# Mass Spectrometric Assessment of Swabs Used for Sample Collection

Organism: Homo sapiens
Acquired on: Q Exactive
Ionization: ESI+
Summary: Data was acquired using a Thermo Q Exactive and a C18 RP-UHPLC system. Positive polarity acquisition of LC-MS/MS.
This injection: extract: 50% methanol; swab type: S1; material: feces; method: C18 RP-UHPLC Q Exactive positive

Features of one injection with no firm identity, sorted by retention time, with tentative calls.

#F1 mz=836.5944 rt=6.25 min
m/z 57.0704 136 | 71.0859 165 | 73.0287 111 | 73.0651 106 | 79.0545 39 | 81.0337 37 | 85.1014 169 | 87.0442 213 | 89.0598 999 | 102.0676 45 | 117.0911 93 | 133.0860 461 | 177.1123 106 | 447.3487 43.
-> Likely formula C40H82O16 ([M+NH4]+, ion C40H86NO16+). Likely class: Organooxygen compounds. Confidence 0.88.
Peak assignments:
  57.0704 C4H9+
  71.0859 C5H11+
  73.0287 C3H5O2+
  73.0651 C4H9O+
  85.1014 C6H13+
  87.0442 C4H7O2+
  89.0598 C4H9O2+
  117.0911 C6H13O2+
  447.3487 C28H47O4+
Possible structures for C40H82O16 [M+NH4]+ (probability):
  CCCCCCCCCCOCCOCCOCCOCCOCCOCCOCCOCCOCCOCCOCCOCCOCCOCCOCCO (0.48)
  other (0.52)

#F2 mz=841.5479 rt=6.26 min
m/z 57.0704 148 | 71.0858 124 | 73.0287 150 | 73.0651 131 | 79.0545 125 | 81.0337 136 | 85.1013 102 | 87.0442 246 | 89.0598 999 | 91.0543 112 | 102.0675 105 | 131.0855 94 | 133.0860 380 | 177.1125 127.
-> Likely formula C40H82O16 ([M+Na]+, ion C40H82NaO16+). This ion alone may not settle the call. Confidence 0.74.
Peak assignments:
  57.0704 C4H9+
  71.0858 C5H11+
  73.0287 C3H5O2+
  73.0651 C4H9O+
  79.0545 C6H7+
  81.0337 C5H5O+
  85.1013 C6H13+
  87.0442 C4H7O2+
  89.0598 C4H9O2+
  91.0543 C7H7+
  131.0855 C10H11+

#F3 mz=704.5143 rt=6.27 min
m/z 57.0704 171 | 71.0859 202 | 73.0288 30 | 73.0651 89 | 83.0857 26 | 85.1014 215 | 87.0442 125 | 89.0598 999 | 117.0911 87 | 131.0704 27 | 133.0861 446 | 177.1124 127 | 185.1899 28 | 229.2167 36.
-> Tentatively CCCCCCCCCCOCCOCCOCCOCCOCCOCCOCCOCCOCCOCCOCCOCCO or a related isomer (C34H70O13, [M+NH4]+). Likely class: Organooxygen compounds. Confidence 0.58.
Peak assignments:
  57.0704 C4H9+
  71.0859 C5H11+
  73.0651 C4H9O+
  85.1014 C6H13+
  87.0442 C4H7O2+
  89.0598 C4H9O2+
  117.0911 C6H13O2+
Possible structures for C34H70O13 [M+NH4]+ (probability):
  CCCCCCCCCCOCCOCCOCCOCCOCCOCCOCCOCCOCCOCCOCCOCCO (0.58)
  other (0.42)

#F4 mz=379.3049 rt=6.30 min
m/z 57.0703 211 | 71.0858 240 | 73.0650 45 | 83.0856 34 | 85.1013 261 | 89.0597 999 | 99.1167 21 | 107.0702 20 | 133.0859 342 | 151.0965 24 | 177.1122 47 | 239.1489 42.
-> Tentatively 2-[2-[2-[2-(2-decoxyethoxy)ethoxy]ethoxy]ethoxy]ethanol, CCCCCCCCCCOCCOCCOCCOCCOCCO or a related isomer (C20H42O6, [M+H]+). Likely class: Organooxygen compounds. Confidence 0.53.
Peak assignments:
  57.0703 C4H9+
  71.0858 C5H11+
  73.0650 C4H9O+
  85.1013 C6H13+
  89.0597 C4H9O2+
  239.1489 C10H23O6+
Possible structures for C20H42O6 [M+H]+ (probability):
  2-[2-[2-[2-(2-decoxyethoxy)ethoxy]ethoxy]ethoxy]ethanol, CCCCCCCCCCOCCOCCOCCOCCOCCO (0.53)
  CCCCCCC(C)CCOCCOCCOCCOCCOCCO (0.03)
  other (0.44)

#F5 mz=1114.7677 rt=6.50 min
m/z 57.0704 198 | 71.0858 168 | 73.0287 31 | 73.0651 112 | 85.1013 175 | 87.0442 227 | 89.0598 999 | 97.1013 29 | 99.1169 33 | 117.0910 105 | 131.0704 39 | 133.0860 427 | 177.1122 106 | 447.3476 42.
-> Tentative composition C53H112NO22+. Confidence 0.65.
Peak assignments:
  57.0704 C4H9+
  71.0858 C5H11+
  73.0651 C4H9O+
  85.1013 C6H13+
  87.0442 C4H7O2+
  89.0598 C4H9O2+
  117.0910 C6H13O2+
  447.3476 C28H47O4+
Possible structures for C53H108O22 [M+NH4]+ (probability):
  CCCCCCCCCCCOCCOCCOCCOCCOCCOCCOCCOCCOCCOCCOCCOCCOCCOCCOCCOCCOCCOCCOCCOCCOCCO (0.32)
  other (0.68)

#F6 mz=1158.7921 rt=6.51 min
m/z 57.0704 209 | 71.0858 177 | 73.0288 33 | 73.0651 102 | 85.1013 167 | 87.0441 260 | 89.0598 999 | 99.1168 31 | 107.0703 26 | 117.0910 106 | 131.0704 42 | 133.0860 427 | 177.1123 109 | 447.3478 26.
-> Tentative composition C62H112NO18+. This ion alone may not settle the call. Confidence 0.71.
Peak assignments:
  57.0704 C4H9+
  71.0858 C5H11+
  73.0651 C4H9O+
  85.1013 C6H13+
  87.0441 C4H7O2+
  117.0910 C6H13O2+
  131.0704 C6H11O3+

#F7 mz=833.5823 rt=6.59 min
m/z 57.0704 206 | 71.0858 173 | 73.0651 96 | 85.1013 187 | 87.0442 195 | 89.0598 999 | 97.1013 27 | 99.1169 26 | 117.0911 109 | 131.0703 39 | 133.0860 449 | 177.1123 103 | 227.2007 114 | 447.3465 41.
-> Tentatively CCCCCCCCCCCOCCOCCOCCOCCOCCOCCOCCOCCOCCOCCOCCOCCOCCOCCOCCO or a related isomer (C41H84O16, [M+H]+). Likely class: Organooxygen compounds. Confidence 0.51.
Peak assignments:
  57.0704 C4H9+
  71.0858 C5H11+
  73.0651 C4H9O+
  85.1013 C6H13+
  87.0442 C4H7O2+
  89.0598 C4H9O2+
  117.0911 C6H13O2+
  227.2007 C14H27O2+
  447.3465 C28H47O4+
Possible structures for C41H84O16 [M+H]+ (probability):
  CCCCCCCCCCCOCCOCCOCCOCCOCCOCCOCCOCCOCCOCCOCCOCCOCCOCCOCCO (0.34)
  other (0.66)

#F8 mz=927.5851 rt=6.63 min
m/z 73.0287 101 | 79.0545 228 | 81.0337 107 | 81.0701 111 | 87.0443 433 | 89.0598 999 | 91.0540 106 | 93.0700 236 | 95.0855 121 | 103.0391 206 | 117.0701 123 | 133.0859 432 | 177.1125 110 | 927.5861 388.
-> Likely formula C44H88O18 ([M+Na]+, ion C44H88NaO18+). This ion alone may not settle the call. Confidence 0.81.
Peak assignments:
  73.0287 C3H5O2+
  79.0545 C6H7+
  81.0337 C5H5O+
  81.0701 C6H9+
  87.0443 C4H7O2+
  89.0598 C4H9O2+
  91.0540 C7H7+
  93.0700 C7H9+
  95.0855 C7H11+
  103.0391 C4H7O3+
  117.0701 C9H9+
  927.5861 C44H88NaO18+ (precursor)

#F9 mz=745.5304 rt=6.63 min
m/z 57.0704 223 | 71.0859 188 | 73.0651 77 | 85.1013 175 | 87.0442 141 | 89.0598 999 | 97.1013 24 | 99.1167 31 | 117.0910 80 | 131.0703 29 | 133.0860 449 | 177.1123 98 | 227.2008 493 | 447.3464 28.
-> Tentative composition C37H77O14+. Likely class: Organooxygen compounds. Confidence 0.83.
Peak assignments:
  57.0704 C4H9+
  71.0859 C5H11+
  73.0651 C4H9O+
  85.1013 C6H13+
  87.0442 C4H7O2+
  89.0598 C4H9O2+
  117.0910 C6H13O2+
  227.2008 C14H27O2+

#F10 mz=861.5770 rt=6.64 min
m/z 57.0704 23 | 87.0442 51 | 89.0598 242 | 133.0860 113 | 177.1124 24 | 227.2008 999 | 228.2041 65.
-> Tentatively CCCCCCCCCCCC(=O)OCCOCCOCCOCCOCCOCCOCCOCCOCCOCCOCCOCCOCCOCCOCCO or a related isomer (C42H84O17, [M+H]+). Confidence 0.61.
Peak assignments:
  87.0442 C4H7O2+
  89.0598 C4H9O2+
  227.2008 C14H27O2+
Possible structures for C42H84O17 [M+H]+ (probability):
  CCCCCCCCCCCC(=O)OCCOCCOCCOCCOCCOCCOCCOCCOCCOCCOCCOCCOCCOCCOCCO (0.61)
  other (0.39)

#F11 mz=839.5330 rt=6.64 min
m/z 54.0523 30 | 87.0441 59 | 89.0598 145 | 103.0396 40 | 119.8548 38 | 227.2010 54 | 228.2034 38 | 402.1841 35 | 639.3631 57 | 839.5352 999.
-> Tentatively CCCCCCCCCCCC(=O)OCCOCCOCCOCCOCCOCCOCCOCCOCCOCCOCCOCCOCCOCCO or a related isomer (C40H80O16, [M+Na]+). Confidence 0.54.
Peak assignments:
  87.0441 C4H7O2+
  89.0598 C4H9O2+
  103.0396 C4H7O3+
  227.2010 C14H27O2+
  839.5352 C40H80NaO16+ (precursor)
Possible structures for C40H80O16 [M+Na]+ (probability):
  CCCCCCCCCCCC(=O)OCCOCCOCCOCCOCCOCCOCCOCCOCCOCCOCCOCCOCCOCCO (0.54)
  other (0.46)

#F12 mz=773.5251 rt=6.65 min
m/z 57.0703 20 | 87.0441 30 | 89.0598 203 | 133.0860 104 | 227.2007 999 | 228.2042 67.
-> Likely CCCCCCCCCCCC(=O)OCCOCCOCCOCCOCCOCCOCCOCCOCCOCCOCCOCCOCCO or a close isomer (C38H76O15, [M+H]+). Likely class: Fatty Acyls. Confidence 0.73.
Peak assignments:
  89.0598 C4H9O2+
  227.2007 C14H27O2+
Possible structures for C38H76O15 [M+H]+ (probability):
  CCCCCCCCCCCC(=O)OCCOCCOCCOCCOCCOCCOCCOCCOCCOCCOCCOCCOCCO (0.73)
  other (0.27)

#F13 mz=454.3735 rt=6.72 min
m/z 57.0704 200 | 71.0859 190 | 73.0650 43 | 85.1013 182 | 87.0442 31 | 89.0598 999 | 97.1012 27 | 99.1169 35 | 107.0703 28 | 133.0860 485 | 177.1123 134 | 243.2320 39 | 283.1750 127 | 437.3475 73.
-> Tentatively CCCCCCCCCCCOCCOCCOCCOCCOCCOCCO or a related isomer (C23H48O7, [M+NH4]+). Likely class: Organooxygen compounds. Confidence 0.67.
Peak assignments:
  57.0704 C4H9+
  71.0859 C5H11+
  73.0650 C4H9O+
  85.1013 C6H13+
  89.0598 C4H9O2+
  283.1750 C12H27O7+
  437.3475 C23H49O7+
Possible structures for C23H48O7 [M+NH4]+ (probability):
  CCCCCCCCCCCOCCOCCOCCOCCOCCOCCO (0.67)
  other (0.33)

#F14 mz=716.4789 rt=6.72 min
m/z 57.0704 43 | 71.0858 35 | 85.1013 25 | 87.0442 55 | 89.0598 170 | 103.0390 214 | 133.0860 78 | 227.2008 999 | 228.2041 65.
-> Tentatively CCCCCCCCCCCC(=O)OCCOCCOCCOCCOCCOCCOCCOCCOCCOCCOCC(=O)O or a related isomer (C34H66O14, [M+NH4]+). Likely class: Carboxylic acids and derivatives. Confidence 0.64.
Peak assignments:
  57.0704 C4H9+
  87.0442 C4H7O2+
  89.0598 C4H9O2+
  103.0390 C4H7O3+
  227.2008 C14H27O2+
Possible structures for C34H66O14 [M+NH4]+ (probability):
  CCCCCCCCCCCC(=O)OCCOCCOCCOCCOCCOCCOCCOCCOCCOCCOCC(=O)O (0.64)
  other (0.36)

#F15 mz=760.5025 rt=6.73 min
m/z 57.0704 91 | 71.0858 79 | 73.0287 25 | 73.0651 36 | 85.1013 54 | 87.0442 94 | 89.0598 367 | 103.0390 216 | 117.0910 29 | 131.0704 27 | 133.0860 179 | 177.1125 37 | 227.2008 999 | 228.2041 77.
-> Tentatively CCCCCCCCCCCC(=O)OCCOCCOCCOCCOCCOCCOCCOCCOCCOCCOCCOCC(=O)O or a related isomer (C36H70O15, [M+NH4]+). Likely class: Carboxylic acids and derivatives. Confidence 0.66.
Peak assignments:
  57.0704 C4H9+
  71.0858 C5H11+
  85.1013 C6H13+
  87.0442 C4H7O2+
  89.0598 C4H9O2+
  103.0390 C4H7O3+
  227.2008 C14H27O2+
Possible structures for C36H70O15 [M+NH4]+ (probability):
  CCCCCCCCCCCC(=O)OCCOCCOCCOCCOCCOCCOCCOCCOCCOCCOCCOCC(=O)O (0.66)
  other (0.34)
